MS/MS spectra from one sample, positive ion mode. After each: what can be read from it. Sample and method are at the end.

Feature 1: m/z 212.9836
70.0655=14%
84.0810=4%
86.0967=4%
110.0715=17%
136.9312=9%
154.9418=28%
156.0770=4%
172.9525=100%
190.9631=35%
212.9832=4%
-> No confident match or formula. RT 0.3 min.

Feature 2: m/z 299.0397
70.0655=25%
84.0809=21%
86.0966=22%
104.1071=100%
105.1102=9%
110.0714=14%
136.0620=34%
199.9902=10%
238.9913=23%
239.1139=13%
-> Fragments with one fitting formula: 136.0620 C5H6N5+, 86.0966 C5H12N+, 84.0809 C5H10N+, 70.0655 C4H8N+. RT 0.2 min.

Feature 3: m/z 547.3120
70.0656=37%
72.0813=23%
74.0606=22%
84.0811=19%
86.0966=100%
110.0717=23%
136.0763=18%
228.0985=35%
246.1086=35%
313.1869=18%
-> Fragments with one fitting formula: 136.0763 C8H10NO+, 110.0717 C5H8N3+, 86.0966 C5H12N+, 84.0811 C5H10N+, 74.0606 C3H8NO+, 72.0813 C4H10N+, 70.0656 C4H8N+. RT 2.5 min.

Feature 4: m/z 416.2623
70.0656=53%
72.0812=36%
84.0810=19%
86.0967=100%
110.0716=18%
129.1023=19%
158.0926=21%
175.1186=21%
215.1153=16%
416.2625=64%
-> Fragments with one fitting formula: 158.0926 C6H12N3O2+, 129.1023 C6H13N2O+, 110.0716 C5H8N3+, 86.0967 C5H12N+, 84.0810 C5H10N+, 72.0812 C4H10N+, 70.0656 C4H8N+. RT 2.2 min.

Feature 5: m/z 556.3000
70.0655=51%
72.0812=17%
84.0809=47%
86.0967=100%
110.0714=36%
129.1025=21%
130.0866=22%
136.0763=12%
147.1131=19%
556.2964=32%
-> Fragments with one fitting formula: 147.1131 C6H15N2O2+, 136.0763 C8H10NO+, 130.0866 C6H12NO2+, 129.1025 C6H13N2O+, 110.0714 C5H8N3+, 86.0967 C5H12N+, 84.0809 C5H10N+, 72.0812 C4H10N+, 70.0655 C4H8N+. RT 2.6 min.

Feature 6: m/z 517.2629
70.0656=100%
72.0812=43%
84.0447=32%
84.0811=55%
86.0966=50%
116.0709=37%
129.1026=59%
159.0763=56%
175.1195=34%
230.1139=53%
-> Ion C21H37N6O9+, likely [M+H]+ of C21H36N6O9; structure open. This scan alone may not settle the call. RT 0.4 min.
Assigned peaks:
  70.0656: C4H8N+
  72.0812: C4H10N+
  84.0447: C4H6NO+
  84.0811: C5H10N+
  86.0966: C5H12N+
  116.0709: C5H10NO2+
  129.1026: C6H13N2O+
  159.0763: C6H11N2O3+
  175.1195: C6H15N4O2+
  230.1139: C9H16N3O4+
Structure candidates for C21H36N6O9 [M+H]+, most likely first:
  CC(C)C(NC(=O)C(N)CO)C(=O)NC(CC(N)=O)C(=O)N1CCCC1C(=O)NC(C(=O)O)C(C)O (in silico), p=0.11
  not listed, p=0.89

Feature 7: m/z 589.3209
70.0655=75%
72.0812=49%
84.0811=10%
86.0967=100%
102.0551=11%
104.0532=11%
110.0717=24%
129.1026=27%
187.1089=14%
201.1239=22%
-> Fragments with one fitting formula: 129.1026 C6H13N2O+, 110.0717 C5H8N3+, 102.0551 C4H8NO2+, 86.0967 C5H12N+, 84.0811 C5H10N+, 72.0812 C4H10N+, 70.0655 C4H8N+. RT 2.5 min.

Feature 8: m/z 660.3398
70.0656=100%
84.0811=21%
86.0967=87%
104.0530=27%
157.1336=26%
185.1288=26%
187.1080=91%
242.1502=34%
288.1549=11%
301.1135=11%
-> Fragments with one fitting formula: 157.1336 C8H17N2O+, 86.0967 C5H12N+, 84.0811 C5H10N+, 70.0656 C4H8N+. RT 2.6 min.

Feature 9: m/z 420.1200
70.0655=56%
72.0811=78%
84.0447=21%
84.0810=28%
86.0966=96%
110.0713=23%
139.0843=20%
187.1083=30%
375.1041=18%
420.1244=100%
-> Fragments with one fitting formula: 110.0713 C5H8N3+, 86.0966 C5H12N+, 84.0810 C5H10N+, 84.0447 C4H6NO+, 72.0811 C4H10N+, 70.0655 C4H8N+. Formula candidates: C12H27N3O9PS+ (score 0.17, explains 87%); C17H23N3NaO6S+ (score 0.11, explains 92%). RT 0.5 min.

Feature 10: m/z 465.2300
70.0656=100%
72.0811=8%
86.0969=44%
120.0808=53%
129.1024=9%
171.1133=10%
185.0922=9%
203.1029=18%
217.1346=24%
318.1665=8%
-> Tentative composition C20H34N4NaO7+. This ion alone may not settle the call. RT 2.0 min.
Assigned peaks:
  70.0656: C4H8N+
  72.0811: C4H10N+
  86.0969: C5H12N+
  120.0808: C8H10N+
  129.1024: C6H13N2O+
  171.1133: C8H15N2O2+
  185.0922: C8H13N2O3+
  203.1029: C8H15N2O4+
  217.1346: C13H17N2O+
  318.1665: C13H24N3O6+ (loss of C7H10NNaO)

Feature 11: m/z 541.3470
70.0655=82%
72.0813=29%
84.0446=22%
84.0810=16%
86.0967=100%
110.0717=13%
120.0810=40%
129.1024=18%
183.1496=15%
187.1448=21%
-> Fragments with one fitting formula: 129.1024 C6H13N2O+, 120.0810 C8H10N+, 110.0717 C5H8N3+, 86.0967 C5H12N+, 84.0810 C5H10N+, 84.0446 C4H6NO+, 72.0813 C4H10N+, 70.0655 C4H8N+. RT 3.2 min.

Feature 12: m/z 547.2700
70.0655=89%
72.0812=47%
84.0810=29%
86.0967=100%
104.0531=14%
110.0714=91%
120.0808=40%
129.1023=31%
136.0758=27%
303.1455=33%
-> Fragments with one fitting formula: 136.0758 C8H10NO+, 129.1023 C6H13N2O+, 120.0808 C8H10N+, 110.0714 C5H8N3+, 86.0967 C5H12N+, 84.0810 C5H10N+, 72.0812 C4H10N+, 70.0655 C4H8N+. Formula candidates: C26H39N6O5S+ (score 0.12, explains 100%). RT 3.2 min.

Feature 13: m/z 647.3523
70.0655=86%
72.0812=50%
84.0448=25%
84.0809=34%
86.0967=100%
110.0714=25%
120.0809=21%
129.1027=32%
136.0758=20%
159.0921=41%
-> Fragments with one fitting formula: 159.0921 C10H11N2+, 136.0758 C8H10NO+, 129.1027 C6H13N2O+, 120.0809 C8H10N+, 110.0714 C5H8N3+, 86.0967 C5H12N+, 84.0809 C5H10N+, 84.0448 C4H6NO+, 72.0812 C4H10N+, 70.0655 C4H8N+. RT 3.2 min.

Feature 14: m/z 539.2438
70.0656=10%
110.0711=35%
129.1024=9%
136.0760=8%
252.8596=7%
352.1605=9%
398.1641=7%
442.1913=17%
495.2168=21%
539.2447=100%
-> Tentative composition C21H36N6NaO9+. RT 0.4 min.
Assigned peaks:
  70.0656: C4H8N+
  110.0711: C5H8N3+
  129.1024: C6H13N2O+
  136.0760: C8H10NO+
  398.1641: C14H25N5NaO7+ (loss of C7H11NO2)
  442.1913: C16H29N5NaO8+ (loss of C5H7NO)
  495.2168: C19H32N6NaO8+ (loss of C2H4O)
  539.2447: precursor

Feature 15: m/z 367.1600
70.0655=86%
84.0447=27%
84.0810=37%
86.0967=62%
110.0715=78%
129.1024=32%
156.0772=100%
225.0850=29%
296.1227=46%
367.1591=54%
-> Fragments with one fitting formula: 156.0772 C6H10N3O2+, 129.1024 C6H13N2O+, 110.0715 C5H8N3+, 86.0967 C5H12N+, 84.0810 C5H10N+, 84.0447 C4H6NO+, 70.0655 C4H8N+. RT 0.5 min.

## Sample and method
Organism or sample type: Mus musculus
Mass spectrometer: Q Exactive
Preparation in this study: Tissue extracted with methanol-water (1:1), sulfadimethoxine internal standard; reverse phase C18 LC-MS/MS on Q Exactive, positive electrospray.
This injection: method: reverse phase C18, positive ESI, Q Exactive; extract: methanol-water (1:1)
Dataset: ABX 3D Mouse Plates 1-16
